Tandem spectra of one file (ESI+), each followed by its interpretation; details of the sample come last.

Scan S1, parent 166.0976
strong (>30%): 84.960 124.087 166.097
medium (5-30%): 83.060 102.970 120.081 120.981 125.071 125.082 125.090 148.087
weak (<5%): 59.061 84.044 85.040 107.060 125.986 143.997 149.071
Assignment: Best ion formula, uncertain: C8H12N3O+. Elutes at 301 s.

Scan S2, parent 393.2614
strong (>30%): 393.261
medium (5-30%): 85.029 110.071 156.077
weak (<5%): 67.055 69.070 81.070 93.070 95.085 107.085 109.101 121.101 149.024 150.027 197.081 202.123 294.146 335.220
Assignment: Best ion formula, uncertain: C21H38NaO5+. A better scan would help confirm this. Elutes at 300 s.

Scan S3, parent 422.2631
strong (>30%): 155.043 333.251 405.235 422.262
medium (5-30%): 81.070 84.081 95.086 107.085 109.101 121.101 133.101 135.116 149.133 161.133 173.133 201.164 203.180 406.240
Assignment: [M+Na]+ of C20H37N3O5; a weak lead is CCCCCCCCCCCCCC(=O)NCC(=O)NC(CC(N)=O)C(=O)O or something close to it. Class: Carboxylic acids and derivatives. Confidence 0.51. Elutes at 299 s.
Chance of each structure for C20H37N3O5 [M+Na]+: CCCCCCCCCCCCCC(=O)NCC(=O)NC(CC(N)=O)C(=O)O: 0.12 | not listed: 0.88
Peaks: 81.070 C6H9+ | 84.081 C5H10N+ | 95.086 C7H11+ | 107.085 C8H11+ | 109.101 C8H13+ | 121.101 C9H13+ | 133.101 C10H13+ | 135.116 C10H15+ | 149.133 C11H17+ | 155.043 C4H8N2NaO3+ | 161.133 C12H17+ | 173.133 C13H17+ | 201.164 C15H21+ | 203.180 C15H23+ | 333.251 C18H34N2NaO2+ (loss of C2H3NO3) | 405.235 C20H34N2NaO5+ (loss of NH3) | 422.262 C20H37N3NaO5+ precursor

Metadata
Species: Mus musculus
Instrument: Q Exactive
Preparation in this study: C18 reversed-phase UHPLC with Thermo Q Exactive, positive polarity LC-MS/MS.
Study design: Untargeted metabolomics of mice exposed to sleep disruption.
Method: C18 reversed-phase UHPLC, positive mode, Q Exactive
Treatment: sleep disruption (group not specified)
Strain: C57BL/6N
Title: ONR MouseStudy
